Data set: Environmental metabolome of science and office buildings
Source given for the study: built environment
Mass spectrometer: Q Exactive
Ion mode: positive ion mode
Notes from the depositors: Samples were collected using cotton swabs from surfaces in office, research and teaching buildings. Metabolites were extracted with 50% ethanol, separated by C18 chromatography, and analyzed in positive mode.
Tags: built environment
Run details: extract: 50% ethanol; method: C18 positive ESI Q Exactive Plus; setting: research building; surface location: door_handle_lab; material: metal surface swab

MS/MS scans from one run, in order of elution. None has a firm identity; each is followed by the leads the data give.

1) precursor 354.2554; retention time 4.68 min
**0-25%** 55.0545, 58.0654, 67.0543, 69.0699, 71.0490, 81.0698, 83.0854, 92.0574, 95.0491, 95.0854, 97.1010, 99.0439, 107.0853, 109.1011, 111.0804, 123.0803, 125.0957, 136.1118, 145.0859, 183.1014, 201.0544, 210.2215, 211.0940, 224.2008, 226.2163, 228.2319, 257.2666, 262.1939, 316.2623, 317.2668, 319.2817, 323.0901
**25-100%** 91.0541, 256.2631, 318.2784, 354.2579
Mass differences fit HCl to 318.2784. Low-mass fragments fit 109.1011 C8H13+, 95.0854 C7H11+, 91.0541 C7H7+, 83.0854 C6H11+, 81.0698 C6H9+, 58.0654 C3H8N+. Commonly read as 91.0541 (benzyl or tropylium), though other structures fit.

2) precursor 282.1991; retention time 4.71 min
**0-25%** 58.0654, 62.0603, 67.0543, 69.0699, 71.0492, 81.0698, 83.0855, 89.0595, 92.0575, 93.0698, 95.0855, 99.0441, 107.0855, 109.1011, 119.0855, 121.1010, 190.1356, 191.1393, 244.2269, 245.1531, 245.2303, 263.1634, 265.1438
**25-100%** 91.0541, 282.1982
Low-mass fragments fit 95.0855 C7H11+, 91.0541 C7H7+, 58.0654 C3H8N+. Commonly read as 91.0541 (benzyl or tropylium), though other structures fit.

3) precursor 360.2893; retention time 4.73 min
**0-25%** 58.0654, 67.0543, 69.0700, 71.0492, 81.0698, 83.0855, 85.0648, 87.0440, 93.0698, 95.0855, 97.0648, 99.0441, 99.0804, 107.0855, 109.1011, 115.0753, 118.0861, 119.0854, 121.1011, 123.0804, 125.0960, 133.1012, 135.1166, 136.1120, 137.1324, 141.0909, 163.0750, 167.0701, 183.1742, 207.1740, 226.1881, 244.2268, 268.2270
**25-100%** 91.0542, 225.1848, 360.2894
Ion C23H38NO2+, likely [M]+ of C23H38NO2; structure open. (p = 0.73).
Peak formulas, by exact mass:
- 360.2894 precursor
- 268.2270 C16H30NO2+ loss of C7H8
- 244.2268 C14H30NO2+
- 225.1848 C14H25O2+
- 207.1740 C14H23O+
- 183.1742 C12H23O+
- 163.0750 C10H11O2+
- 141.0909 C8H13O2+
- 137.1324 C10H17+
- 136.1120 C9H14N+
- 135.1166 C10H15+
- 133.1012 C10H13+
- 125.0960 C8H13O+
- 123.0804 C8H11O+
- 121.1011 C9H13+
- 119.0854 C9H11+
- 118.0861 C5H12NO2+
- 115.0753 C6H11O2+
- 109.1011 C8H13+
- 107.0855 C8H11+
- 99.0804 C6H11O+
- 99.0441 C5H7O2+
- 97.0648 C6H9O+
- 95.0855 C7H11+
- 93.0698 C7H9+
- 91.0542 C7H7+
- 87.0440 C4H7O2+
- 85.0648 C5H9O+
- 83.0855 C6H11+
- 81.0698 C6H9+
- 71.0492 C4H7O+
- 69.0700 C5H9+
- 67.0543 C5H7+
- 58.0654 C3H8N+

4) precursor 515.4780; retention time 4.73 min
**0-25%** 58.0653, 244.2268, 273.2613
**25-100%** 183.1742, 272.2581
Ion formula probably C30H63N2O4+. (p = 0.51).
Peak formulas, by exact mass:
- 272.2581 C16H34NO2+
- 244.2268 C14H30NO2+
- 183.1742 C12H23O+
- 58.0653 C3H8N+

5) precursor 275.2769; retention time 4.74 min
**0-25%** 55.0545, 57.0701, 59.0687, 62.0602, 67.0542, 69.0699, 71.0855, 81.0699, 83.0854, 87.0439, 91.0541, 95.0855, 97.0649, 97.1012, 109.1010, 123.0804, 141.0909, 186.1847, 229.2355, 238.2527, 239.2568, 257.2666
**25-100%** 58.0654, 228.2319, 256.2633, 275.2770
Low-mass fragments fit 69.0699 C5H9+, 62.0602 C2H8NO+, 58.0654 C3H8N+.

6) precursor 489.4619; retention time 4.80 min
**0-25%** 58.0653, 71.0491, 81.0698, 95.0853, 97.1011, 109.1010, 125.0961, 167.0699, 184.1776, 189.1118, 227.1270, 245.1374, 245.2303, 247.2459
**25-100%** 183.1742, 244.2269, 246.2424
Ranked ion formulas (unconfirmed): C28H61N2O4+ 0.14.

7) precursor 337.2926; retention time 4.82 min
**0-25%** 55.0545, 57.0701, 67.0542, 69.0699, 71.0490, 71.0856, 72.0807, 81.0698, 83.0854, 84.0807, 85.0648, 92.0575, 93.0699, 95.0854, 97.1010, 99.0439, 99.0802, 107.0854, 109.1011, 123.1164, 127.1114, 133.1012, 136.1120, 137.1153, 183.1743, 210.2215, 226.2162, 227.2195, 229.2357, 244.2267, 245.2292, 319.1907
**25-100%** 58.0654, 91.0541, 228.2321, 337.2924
Low-mass fragments fit 136.1120 C9H14N+, 109.1011 C8H13+, 95.0854 C7H11+, 91.0541 C7H7+, 84.0807 C5H10N+, 83.0854 C6H11+, 81.0698 C6H9+, 58.0654 C3H8N+. Commonly read as 91.0541 (benzyl or tropylium), 84.0807 (lysine or pipecolate immonium), though other structures fit.

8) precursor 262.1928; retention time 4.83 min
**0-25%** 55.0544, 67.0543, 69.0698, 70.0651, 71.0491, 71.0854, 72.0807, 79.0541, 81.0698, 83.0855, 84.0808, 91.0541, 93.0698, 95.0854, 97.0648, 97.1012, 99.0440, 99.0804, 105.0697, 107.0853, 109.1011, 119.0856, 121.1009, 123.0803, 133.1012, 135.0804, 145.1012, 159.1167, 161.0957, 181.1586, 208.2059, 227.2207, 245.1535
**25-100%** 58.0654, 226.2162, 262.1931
Mass differences fit HCl to 226.2162. Low-mass fragments fit 121.1009 C9H13+, 109.1011 C8H13+, 107.0853 C8H11+, 97.1012 C7H13+, 97.0648 C6H9O+, 95.0854 C7H11+, 93.0698 C7H9+, 83.0855 C6H11+, 81.0698 C6H9+, 72.0807 C4H10N+, 69.0698 C5H9+, 67.0543 C5H7+, 58.0654 C3H8N+.

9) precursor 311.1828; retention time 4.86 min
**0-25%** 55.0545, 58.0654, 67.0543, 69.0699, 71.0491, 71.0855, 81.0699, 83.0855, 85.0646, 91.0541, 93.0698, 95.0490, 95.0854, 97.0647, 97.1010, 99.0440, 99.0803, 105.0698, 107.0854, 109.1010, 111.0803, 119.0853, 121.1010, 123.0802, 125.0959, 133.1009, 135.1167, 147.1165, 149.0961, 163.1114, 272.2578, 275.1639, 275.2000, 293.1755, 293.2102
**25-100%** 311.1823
Ion C15H28NaO5+, likely [M+Na]+ of C15H28O5; structure open. This ion alone may not settle the call. (p = 0.91).
Peak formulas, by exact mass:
- 311.1823 precursor
- 163.1114 C11H15O+
- 149.0961 C10H13O+
- 147.1165 C11H15+
- 135.1167 C10H15+
- 133.1009 C10H13+
- 125.0959 C8H13O+
- 123.0802 C8H11O+
- 121.1010 C9H13+
- 119.0853 C9H11+
- 111.0803 C7H11O+
- 109.1010 C8H13+
- 107.0854 C8H11+
- 105.0698 C8H9+
- 99.0803 C6H11O+
- 99.0440 C5H7O2+
- 97.1010 C7H13+
- 97.0647 C6H9O+
- 95.0854 C7H11+
- 95.0490 C6H7O+
- 93.0698 C7H9+
- 91.0541 C7H7+
- 85.0646 C5H9O+
- 83.0855 C6H11+
- 81.0699 C6H9+
- 71.0855 C5H11+
- 71.0491 C4H7O+
- 69.0699 C5H9+
- 67.0543 C5H7+
- 55.0545 C4H7+

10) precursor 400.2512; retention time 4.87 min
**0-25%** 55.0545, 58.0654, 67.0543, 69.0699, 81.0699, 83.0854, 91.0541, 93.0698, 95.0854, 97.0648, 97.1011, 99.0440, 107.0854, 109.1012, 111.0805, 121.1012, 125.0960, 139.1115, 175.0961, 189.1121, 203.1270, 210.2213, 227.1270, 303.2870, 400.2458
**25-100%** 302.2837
Ranked ion formulas (unconfirmed): C21H38NO4S+ 0.89. Top candidate: [M+H]+ of C21H37NO4S. If C21H38NO4S+: assigned ions: 302.2837 C21H36N+, 210.2213 C14H28N+, 189.1121 C9H17O4+, 125.0960 C8H13O+, 107.0854 C8H11+, 97.1011 C7H13+, 91.0541 C7H7+, 83.0854 C6H11+, 81.0699 C6H9+, 58.0654 C3H8N+.

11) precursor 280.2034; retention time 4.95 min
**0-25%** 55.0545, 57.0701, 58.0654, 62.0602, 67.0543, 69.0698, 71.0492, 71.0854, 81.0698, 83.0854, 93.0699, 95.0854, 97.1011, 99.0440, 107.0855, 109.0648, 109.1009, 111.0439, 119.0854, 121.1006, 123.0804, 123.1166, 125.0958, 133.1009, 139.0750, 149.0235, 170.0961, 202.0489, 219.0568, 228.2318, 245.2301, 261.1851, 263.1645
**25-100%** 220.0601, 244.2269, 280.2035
Mass differences fit HCl to 244.2269. Low-mass fragments fit 133.1009 C10H13+, 125.0958 C8H13O+, 123.1166 C9H15+, 123.0804 C8H11O+, 121.1006 C9H13+, 111.0439 C6H7O2+, 109.1009 C8H13+, 109.0648 C7H9O+, 107.0855 C8H11+, 99.0440 C5H7O2+, 97.1011 C7H13+, 95.0854 C7H11+, 93.0699 C7H9+, 83.0854 C6H11+, 81.0698 C6H9+, 69.0698 C5H9+, 67.0543 C5H7+, 62.0602 C2H8NO+, 58.0654 C3H8N+, 55.0545 C4H7+.

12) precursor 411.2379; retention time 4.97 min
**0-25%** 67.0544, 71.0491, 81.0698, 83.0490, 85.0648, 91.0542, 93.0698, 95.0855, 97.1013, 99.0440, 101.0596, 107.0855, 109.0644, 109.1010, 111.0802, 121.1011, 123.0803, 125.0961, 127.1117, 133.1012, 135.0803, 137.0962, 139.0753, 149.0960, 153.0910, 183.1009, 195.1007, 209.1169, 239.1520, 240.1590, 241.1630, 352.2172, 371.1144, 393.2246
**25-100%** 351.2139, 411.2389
Ion formula probably C22H35O7+. This ion alone may not settle the call.

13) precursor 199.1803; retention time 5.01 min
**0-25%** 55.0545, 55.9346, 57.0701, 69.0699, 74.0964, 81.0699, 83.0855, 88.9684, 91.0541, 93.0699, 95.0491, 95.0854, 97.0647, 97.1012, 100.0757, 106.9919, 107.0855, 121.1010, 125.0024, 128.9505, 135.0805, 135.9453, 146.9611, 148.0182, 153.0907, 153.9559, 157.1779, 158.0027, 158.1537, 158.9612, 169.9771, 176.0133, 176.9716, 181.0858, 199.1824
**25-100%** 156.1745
Ion formula probably C11H23N2O+. (p = 0.53).
Peak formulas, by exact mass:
- 199.1824 precursor
- 158.1537 C9H20NO+ loss of C2H3N
- 156.1745 C10H22N+ loss of HNCO
- 97.1012 C7H13+
- 83.0855 C6H11+
- 81.0699 C6H9+
- 74.0964 C4H12N+
- 69.0699 C5H9+
- 55.0545 C4H7+

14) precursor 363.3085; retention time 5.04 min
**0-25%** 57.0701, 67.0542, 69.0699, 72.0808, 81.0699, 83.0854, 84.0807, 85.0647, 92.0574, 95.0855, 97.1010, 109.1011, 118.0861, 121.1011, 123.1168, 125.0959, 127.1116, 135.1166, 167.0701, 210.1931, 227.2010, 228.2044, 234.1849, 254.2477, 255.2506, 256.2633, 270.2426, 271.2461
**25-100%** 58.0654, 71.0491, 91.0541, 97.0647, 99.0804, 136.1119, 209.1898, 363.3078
Ion formula probably C23H40NO2+. What was isolated is the M+1 isotope of that ion. (p = 0.77)

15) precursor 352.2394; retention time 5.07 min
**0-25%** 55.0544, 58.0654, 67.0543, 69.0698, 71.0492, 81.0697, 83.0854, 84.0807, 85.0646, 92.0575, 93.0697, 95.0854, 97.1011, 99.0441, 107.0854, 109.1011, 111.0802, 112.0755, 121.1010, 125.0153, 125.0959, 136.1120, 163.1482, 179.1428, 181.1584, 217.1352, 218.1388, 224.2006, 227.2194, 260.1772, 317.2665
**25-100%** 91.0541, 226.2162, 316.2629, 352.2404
Mass differences fit HCl to 316.2629. Low-mass fragments fit 125.0959 C8H13O+, 91.0541 C7H7+, 85.0646 C5H9O+, 84.0807 C5H10N+, 81.0697 C6H9+, 58.0654 C3H8N+. Commonly read as 91.0541 (benzyl or tropylium), though other structures fit.

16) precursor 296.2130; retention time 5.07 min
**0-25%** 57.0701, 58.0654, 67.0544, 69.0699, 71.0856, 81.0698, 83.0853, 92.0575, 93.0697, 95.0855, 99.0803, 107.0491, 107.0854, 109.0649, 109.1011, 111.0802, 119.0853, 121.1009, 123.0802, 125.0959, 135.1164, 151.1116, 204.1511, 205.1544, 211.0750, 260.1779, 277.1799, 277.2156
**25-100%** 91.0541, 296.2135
Low-mass fragments fit 95.0855 C7H11+, 91.0541 C7H7+, 81.0698 C6H9+, 58.0654 C3H8N+. Commonly read as 91.0541 (benzyl or tropylium), though other structures fit.
